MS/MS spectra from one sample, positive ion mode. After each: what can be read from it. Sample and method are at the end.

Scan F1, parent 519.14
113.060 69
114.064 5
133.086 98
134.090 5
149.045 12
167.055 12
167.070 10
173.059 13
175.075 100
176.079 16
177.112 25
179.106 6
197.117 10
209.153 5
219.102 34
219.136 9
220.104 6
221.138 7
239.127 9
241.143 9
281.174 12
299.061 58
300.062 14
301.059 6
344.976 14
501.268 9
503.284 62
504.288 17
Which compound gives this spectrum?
Reads as siloxane background ion. This scan alone may not settle the call. Eluted at 762 s.

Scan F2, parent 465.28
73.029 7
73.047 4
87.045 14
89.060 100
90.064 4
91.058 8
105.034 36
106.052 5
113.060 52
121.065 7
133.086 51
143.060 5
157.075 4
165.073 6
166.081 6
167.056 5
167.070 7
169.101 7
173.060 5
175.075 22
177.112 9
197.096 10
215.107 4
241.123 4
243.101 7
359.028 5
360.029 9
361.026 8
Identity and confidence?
Fragments with one fitting formula: 113.060 C6H9O2+, 89.060 C4H9O2+, 87.045 C4H7O2+. Eluted at 758 s.

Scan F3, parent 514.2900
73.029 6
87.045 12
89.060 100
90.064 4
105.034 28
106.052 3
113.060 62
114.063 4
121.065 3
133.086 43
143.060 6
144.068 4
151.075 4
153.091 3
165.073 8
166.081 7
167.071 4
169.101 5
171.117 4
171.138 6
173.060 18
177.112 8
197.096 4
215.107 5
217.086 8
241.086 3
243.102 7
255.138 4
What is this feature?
Fragments with one fitting formula: 113.060 C6H9O2+, 89.060 C4H9O2+, 87.045 C4H7O2+. Eluted at 762 s.

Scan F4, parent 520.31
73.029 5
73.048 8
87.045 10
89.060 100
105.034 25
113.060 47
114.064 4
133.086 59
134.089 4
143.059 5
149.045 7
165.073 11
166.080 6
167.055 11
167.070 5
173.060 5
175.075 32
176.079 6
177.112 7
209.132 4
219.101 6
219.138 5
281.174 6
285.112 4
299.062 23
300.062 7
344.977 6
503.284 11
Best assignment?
Fragments with one fitting formula: 113.060 C6H9O2+, 89.060 C4H9O2+, 87.045 C4H7O2+. Eluted at 759 s.

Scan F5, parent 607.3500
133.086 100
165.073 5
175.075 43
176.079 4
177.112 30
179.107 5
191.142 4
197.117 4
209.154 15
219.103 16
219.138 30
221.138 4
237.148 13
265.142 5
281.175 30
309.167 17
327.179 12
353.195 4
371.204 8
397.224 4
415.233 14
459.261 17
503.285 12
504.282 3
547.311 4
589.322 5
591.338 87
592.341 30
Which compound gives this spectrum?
Not annotated. Eluted at 757 s.

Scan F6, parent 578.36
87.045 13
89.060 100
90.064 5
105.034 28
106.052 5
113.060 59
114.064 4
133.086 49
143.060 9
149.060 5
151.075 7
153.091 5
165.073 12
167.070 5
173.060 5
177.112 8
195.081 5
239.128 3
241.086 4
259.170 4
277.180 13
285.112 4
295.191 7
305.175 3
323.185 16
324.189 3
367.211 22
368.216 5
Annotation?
Fragments with one fitting formula: 113.060 C6H9O2+, 89.060 C4H9O2+, 87.045 C4H7O2+. Eluted at 759 s.

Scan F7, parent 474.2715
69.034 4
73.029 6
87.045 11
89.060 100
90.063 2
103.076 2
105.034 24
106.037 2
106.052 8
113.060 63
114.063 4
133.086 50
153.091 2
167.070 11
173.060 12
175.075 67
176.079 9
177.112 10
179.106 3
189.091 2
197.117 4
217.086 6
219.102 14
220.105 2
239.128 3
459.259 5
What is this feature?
Fragments with one fitting formula: 113.060 C6H9O2+, 89.060 C4H9O2+, 87.045 C4H7O2+. Eluted at 762 s.

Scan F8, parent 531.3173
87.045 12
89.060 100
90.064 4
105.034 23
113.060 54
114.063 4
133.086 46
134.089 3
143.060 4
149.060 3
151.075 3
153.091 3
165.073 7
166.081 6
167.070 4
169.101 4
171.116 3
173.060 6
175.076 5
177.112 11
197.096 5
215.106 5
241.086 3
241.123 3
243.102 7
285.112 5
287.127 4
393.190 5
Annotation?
Fragments with one fitting formula: 113.060 C6H9O2+, 89.060 C4H9O2+, 87.045 C4H7O2+. Eluted at 763 s.

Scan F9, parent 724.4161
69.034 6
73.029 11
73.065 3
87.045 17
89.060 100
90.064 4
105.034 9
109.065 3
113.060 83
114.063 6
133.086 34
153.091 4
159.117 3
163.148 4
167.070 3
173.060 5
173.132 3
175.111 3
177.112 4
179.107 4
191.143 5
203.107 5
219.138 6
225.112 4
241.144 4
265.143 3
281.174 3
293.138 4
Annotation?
Fragments with one fitting formula: 113.060 C6H9O2+, 89.060 C4H9O2+, 87.045 C4H7O2+. Eluted at 762 s.

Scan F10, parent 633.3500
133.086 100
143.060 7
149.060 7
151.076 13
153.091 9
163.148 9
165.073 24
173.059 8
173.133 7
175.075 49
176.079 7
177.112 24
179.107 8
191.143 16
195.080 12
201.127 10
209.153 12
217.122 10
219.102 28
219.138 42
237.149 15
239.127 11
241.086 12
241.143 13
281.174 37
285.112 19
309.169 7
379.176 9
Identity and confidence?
Fragments with one fitting formula: 173.133 C13H17+. Eluted at 758 s.

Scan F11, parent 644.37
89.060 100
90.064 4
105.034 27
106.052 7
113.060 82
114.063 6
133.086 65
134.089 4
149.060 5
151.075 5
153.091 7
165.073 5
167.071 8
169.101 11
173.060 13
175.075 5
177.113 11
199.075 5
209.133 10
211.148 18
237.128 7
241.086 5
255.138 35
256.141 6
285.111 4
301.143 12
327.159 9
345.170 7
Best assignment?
Fragments with one fitting formula: 113.060 C6H9O2+, 89.060 C4H9O2+. Eluted at 757 s.

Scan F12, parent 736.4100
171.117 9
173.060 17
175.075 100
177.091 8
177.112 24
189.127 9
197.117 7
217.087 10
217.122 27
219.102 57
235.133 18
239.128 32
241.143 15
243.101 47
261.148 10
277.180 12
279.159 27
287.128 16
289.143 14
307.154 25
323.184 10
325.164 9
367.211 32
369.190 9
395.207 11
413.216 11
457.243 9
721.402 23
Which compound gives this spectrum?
Fragments with one fitting formula: 171.117 C13H15+. Eluted at 759 s.

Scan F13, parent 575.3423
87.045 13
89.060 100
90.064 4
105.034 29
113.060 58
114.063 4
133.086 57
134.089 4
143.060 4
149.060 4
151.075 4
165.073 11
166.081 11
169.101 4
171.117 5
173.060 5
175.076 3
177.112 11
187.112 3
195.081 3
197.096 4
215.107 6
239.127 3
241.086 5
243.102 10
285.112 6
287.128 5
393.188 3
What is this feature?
Fragments with one fitting formula: 113.060 C6H9O2+, 89.060 C4H9O2+, 87.045 C4H7O2+. Eluted at 760 s.

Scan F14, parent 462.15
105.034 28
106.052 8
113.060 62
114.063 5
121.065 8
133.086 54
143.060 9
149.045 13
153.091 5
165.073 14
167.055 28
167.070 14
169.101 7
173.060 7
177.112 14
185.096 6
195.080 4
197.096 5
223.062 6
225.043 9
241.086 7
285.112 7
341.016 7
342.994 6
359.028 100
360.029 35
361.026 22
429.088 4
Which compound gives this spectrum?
Reads as siloxane background ion. Eluted at 761 s.

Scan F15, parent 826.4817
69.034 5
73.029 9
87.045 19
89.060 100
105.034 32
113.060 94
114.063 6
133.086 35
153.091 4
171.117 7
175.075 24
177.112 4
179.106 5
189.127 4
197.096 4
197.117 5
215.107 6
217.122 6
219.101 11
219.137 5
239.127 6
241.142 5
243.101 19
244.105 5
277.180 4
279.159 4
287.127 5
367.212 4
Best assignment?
Fragments with one fitting formula: 113.060 C6H9O2+, 89.060 C4H9O2+, 87.045 C4H7O2+. Eluted at 764 s.

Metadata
Organism or sample type: Theonella swinhoei
Mass spectrometer: Q Exactive
Preparation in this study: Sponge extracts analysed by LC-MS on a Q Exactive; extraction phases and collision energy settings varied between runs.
Study: Theonella swinhoei (white chemotype)
